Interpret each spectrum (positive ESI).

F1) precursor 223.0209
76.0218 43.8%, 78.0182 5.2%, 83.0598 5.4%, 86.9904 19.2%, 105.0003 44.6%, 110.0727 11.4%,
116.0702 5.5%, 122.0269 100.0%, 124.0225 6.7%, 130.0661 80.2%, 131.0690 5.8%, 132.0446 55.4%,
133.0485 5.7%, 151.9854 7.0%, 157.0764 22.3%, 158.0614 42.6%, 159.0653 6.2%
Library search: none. No confident formula. It comes off at 0.8 min.

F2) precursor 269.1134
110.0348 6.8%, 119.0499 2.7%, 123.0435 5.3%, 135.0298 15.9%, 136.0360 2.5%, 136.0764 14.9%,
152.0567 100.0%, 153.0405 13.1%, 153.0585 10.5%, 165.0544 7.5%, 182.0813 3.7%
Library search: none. No confident formula. Low-mass fragments fit 136.0764 C8H10NO+, 110.0348 C4H4N3O+. It comes off at 1.1 min.

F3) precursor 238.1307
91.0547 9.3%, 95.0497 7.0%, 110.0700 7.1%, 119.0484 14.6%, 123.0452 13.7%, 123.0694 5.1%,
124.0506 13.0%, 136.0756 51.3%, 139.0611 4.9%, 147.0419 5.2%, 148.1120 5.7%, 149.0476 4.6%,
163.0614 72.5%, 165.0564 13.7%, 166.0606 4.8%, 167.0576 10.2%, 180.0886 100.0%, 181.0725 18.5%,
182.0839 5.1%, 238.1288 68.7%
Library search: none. Formula candidates: C10H16N5O2+ 0.12. Low-mass fragments fit 148.1120 C10H14N+, 124.0506 C5H6N3O+, 91.0547 C7H7+. It comes off at 1.1 min.

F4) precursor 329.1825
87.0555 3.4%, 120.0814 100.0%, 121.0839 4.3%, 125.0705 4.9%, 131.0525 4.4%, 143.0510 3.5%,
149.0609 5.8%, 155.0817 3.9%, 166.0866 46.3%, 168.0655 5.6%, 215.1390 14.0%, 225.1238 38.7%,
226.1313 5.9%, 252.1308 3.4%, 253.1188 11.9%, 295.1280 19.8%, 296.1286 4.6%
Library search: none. Formula candidates: C14H25N4O5+ 0.59. Top candidate: [M+H]+ of C14H24N4O5. Assuming C14H25N4O5+: assigned ions: 253.1188 C12H17N2O4+, 225.1238 C11H17N2O3+, 215.1390 C10H19N2O3+, 168.0655 C8H10NO3+, 166.0866 C9H12NO2+, 125.0705 C6H9N2O+, 120.0814 C8H10N+. It comes off at 1.4 min.

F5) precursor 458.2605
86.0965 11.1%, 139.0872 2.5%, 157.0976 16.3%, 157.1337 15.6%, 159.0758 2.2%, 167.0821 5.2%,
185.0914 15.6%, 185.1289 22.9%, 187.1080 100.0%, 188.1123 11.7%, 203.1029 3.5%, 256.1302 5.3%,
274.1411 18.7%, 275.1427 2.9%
Tentatively CC(C)CC(NC(=O)C(C)NC(=O)C1CCCN1C(=O)C(N)CO)C(=O)NC(C)C(=O)O or a related isomer (C20H35N5O7, [M+H]+). Class: Polypeptides. It comes off at 3.0 min.
Peak formulas, by exact mass: 256.1302 = C11H18N3O4+; 187.1080 = C8H15N2O3+; 185.1289 = C9H17N2O2+; 185.0914 = C8H13N2O3+; 167.0821 = C8H11N2O2+; 157.1337 = C8H17N2O+; 157.0976 = C7H13N2O2+; 86.0965 = C5H12N+

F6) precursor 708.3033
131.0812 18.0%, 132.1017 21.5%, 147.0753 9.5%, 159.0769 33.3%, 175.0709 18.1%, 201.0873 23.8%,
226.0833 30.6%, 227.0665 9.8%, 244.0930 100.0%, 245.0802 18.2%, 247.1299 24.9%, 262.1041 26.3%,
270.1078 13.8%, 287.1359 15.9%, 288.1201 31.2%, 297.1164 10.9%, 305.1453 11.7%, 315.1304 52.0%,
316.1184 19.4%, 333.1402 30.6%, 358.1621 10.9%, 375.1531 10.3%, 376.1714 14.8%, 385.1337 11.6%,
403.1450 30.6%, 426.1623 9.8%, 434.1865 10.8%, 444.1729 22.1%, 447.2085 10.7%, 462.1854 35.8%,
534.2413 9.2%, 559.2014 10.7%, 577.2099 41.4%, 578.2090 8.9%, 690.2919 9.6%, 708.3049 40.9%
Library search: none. No confident formula. Low-mass fragments fit 159.0769 C6H11N2O3+, 131.0812 C5H11N2O2+. It comes off at 3.2 min.

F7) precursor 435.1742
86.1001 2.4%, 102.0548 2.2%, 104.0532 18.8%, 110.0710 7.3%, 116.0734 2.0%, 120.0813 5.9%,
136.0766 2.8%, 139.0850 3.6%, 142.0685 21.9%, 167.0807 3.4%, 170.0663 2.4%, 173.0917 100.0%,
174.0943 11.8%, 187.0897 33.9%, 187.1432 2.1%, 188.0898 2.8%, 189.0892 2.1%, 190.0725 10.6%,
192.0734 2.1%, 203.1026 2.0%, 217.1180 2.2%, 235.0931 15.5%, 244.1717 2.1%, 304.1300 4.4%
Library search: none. No confident formula. Low-mass fragments fit 173.0917 C7H13N2O3+, 120.0813 C8H10N+, 110.0710 C5H8N3+. It comes off at 3.2 min.

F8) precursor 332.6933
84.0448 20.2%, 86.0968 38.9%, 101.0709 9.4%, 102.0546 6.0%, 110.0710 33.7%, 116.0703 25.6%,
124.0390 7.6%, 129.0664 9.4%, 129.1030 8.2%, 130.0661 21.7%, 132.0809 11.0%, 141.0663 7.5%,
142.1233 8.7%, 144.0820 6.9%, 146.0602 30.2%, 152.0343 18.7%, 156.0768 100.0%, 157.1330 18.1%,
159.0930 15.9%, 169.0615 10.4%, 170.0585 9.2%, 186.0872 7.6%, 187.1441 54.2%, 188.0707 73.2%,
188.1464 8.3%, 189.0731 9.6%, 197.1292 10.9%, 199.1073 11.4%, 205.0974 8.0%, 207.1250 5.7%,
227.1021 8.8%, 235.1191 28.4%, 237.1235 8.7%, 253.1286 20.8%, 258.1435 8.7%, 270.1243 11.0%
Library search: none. No confident formula. Low-mass fragments fit 132.0809 C9H10N+, 129.1030 C6H13N2O+, 129.0664 C5H9N2O2+, 116.0703 C5H10NO2+, 110.0710 C5H8N3+, 102.0546 C4H8NO2+, 101.0709 C4H9N2O+, 86.0968 C5H12N+, 84.0448 C4H6NO+. It comes off at 3.4 min.

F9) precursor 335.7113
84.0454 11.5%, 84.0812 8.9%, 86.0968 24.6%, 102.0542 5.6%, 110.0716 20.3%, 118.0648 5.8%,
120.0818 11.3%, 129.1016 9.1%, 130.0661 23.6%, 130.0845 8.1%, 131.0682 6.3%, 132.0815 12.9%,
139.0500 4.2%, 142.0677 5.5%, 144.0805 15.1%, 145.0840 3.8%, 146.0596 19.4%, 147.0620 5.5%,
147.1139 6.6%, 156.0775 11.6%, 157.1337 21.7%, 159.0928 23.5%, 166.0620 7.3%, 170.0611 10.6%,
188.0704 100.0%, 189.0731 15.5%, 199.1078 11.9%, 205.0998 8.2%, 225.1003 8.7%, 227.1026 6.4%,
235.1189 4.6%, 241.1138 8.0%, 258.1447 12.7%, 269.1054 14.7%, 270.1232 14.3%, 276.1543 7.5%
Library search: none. No confident formula. Low-mass fragments fit 132.0815 C9H10N+, 118.0648 C8H8N+, 86.0968 C5H12N+, 84.0812 C5H10N+. It comes off at 3.4 min.

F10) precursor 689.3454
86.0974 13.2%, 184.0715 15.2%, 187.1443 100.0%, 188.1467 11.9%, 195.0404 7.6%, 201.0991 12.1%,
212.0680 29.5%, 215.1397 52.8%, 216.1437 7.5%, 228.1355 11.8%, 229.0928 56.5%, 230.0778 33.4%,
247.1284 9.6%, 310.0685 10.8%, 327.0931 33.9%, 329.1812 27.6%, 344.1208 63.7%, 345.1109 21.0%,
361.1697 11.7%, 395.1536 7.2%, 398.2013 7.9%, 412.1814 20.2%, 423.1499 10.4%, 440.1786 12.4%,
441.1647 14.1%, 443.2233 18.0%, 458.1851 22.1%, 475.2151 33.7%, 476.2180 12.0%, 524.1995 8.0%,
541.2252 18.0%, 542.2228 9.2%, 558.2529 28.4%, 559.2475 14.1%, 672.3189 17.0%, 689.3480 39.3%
Ion C28H49N8O12+, likely [M+H]+ of C28H48N8O12; structure open. It comes off at 3.5 min.
Peak formulas, by exact mass: 689.3480 = C28H49N8O12+ (precursor); 672.3189 = C28H46N7O12+ (NH3 lost); 559.2475 = C21H35N8O10+; 541.2252 = C22H33N6O10+; 475.2151 = C18H31N6O9+; 458.1851 = C13H28N7O11+; 441.1647 = C20H27NO10+•; 344.1208 = C12H18N5O7+; 247.1284 = C10H19N2O5+; 215.1397 = C10H19N2O3+; 212.0680 = C9H6N7+; 201.0991 = C7H13N4O3+; 195.0404 = C8H7N2O4+; 187.1443 = C9H19N2O2+; 184.0715 = C7H10N3O3+; 86.0974 = C5H12N+

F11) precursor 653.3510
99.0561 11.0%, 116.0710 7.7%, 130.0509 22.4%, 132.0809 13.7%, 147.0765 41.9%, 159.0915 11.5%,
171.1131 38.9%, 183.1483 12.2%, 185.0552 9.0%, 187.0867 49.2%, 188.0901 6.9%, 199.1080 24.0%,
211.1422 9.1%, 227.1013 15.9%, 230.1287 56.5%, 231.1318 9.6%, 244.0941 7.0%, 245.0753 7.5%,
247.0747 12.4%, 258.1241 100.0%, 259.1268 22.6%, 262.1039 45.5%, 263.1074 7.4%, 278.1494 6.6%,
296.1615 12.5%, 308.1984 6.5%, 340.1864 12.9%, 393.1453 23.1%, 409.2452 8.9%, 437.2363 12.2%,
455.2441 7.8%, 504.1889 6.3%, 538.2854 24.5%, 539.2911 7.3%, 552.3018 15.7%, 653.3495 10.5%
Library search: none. No confident formula. Low-mass fragments fit 171.1131 C8H15N2O2+, 159.0915 C10H11N2+, 147.0765 C5H11N2O3+, 132.0809 C9H10N+, 116.0710 C5H10NO2+, 99.0561 C4H7N2O+. It comes off at 3.6 min.

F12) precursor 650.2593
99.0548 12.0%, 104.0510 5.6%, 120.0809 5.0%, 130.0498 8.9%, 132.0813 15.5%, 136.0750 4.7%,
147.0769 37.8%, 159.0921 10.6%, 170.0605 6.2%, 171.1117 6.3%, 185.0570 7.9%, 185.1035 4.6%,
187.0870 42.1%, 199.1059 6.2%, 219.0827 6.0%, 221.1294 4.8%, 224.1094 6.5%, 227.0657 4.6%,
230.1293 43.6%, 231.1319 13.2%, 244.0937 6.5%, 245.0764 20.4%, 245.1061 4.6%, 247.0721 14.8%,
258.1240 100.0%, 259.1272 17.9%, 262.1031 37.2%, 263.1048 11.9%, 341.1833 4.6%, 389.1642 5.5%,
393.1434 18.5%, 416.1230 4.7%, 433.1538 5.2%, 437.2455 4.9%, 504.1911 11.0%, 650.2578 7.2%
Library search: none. No confident formula. Low-mass fragments fit 159.0921 C10H11N2+, 147.0769 C5H11N2O3+, 132.0813 C9H10N+, 130.0498 C5H8NO3+, 99.0548 C4H7N2O+. It comes off at 3.7 min.

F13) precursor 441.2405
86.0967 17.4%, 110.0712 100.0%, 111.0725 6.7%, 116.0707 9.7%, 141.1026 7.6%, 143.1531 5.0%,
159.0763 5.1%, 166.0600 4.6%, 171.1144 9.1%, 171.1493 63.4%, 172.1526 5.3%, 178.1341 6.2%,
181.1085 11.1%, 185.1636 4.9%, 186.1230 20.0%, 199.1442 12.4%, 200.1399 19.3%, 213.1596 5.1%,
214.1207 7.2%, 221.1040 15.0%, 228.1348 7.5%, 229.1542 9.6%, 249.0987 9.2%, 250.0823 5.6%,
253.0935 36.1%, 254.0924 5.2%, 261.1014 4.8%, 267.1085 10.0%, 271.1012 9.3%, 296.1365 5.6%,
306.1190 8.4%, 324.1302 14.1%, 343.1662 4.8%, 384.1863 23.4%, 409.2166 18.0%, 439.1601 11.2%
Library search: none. No confident formula. Low-mass fragments fit 171.1493 C9H19N2O+, 159.0763 C6H11N2O3+, 141.1026 C7H13N2O+, 116.0707 C5H10NO2+, 110.0712 C5H8N3+, 86.0967 C5H12N+. It comes off at 3.7 min.

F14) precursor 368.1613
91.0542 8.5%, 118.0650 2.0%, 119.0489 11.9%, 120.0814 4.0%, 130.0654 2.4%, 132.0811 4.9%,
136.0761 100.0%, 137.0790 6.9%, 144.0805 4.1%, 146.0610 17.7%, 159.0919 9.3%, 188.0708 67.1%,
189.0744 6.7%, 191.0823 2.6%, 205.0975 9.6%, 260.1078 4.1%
Likely YW dipeptide, NC(Cc1ccc(O)cc1)C(=O)NC(Cc1c[nH]c2ccccc12)C(=O)O or a close isomer (C20H21N3O4, [M+H]+). Class: Carboxylic acids and derivatives. It comes off at 3.7 min.
Structure candidates for C20H21N3O4 [M+H]+, most likely first: YW dipeptide, NC(Cc1ccc(O)cc1)C(=O)NC(Cc1c[nH]c2ccccc12)C(=O)O: 0.74; not listed: 0.26
Peak formulas, by exact mass: 260.1078 = C18H14NO+; 205.0975 = C11H13N2O2+; 188.0708 = C11H10NO2+; 159.0919 = C10H11N2+; 146.0610 = C9H8NO+; 144.0805 = C10H10N+; 136.0761 = C8H10NO+; 132.0811 = C9H10N+; 120.0814 = C8H10N+; 119.0489 = C8H7O+; 91.0542 = C7H7+

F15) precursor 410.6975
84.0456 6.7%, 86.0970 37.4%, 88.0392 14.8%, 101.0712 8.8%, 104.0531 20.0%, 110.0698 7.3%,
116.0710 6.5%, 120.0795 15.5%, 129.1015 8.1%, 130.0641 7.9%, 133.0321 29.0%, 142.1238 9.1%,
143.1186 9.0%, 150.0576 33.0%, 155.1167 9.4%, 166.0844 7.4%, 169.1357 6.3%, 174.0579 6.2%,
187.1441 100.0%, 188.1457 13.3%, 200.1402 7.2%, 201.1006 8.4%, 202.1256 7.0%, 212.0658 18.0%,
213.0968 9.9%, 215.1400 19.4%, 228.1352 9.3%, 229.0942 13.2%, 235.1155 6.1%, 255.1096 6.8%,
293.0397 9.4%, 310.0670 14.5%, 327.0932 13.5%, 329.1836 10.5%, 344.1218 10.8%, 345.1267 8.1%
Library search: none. No confident formula. Low-mass fragments fit 143.1186 C7H15N2O+, 116.0710 C5H10NO2+, 101.0712 C4H9N2O+, 88.0392 C3H6NO2+, 86.0970 C5H12N+. It comes off at 3.8 min.

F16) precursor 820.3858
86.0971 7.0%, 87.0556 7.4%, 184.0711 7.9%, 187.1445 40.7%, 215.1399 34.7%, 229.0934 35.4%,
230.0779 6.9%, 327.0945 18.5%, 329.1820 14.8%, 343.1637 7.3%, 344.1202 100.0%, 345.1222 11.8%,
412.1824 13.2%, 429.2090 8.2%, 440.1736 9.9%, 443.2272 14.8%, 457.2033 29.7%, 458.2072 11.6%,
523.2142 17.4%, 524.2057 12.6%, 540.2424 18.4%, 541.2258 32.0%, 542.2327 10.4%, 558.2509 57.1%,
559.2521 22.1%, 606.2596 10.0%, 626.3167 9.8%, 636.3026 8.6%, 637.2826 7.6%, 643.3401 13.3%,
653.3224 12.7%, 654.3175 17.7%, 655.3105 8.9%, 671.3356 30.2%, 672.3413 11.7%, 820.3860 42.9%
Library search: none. No confident formula. Low-mass fragments fit 87.0556 C3H7N2O+, 86.0971 C5H12N+. It comes off at 3.8 min.

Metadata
Source: Kyphosus
Instrument: maXis
Study design: Untargeted LC-MS/MS of digesta from gut subsections of Kyphosus fish (stomach, midgut, hindgut, pyloric caeca) to describe how gut metabolomes change along the gastrointestinal tract. The design is observational, with five fish sampled at several gut positions, paired with 16S microbiota profiling.
Run details: gut section: midgut 2; method: polar C18, ESI positive, DDA, maXis HD; extract: 50% MeOH/H2O; material: gut digesta
Project: Fishgut Samples from Kona June 2019
Tags: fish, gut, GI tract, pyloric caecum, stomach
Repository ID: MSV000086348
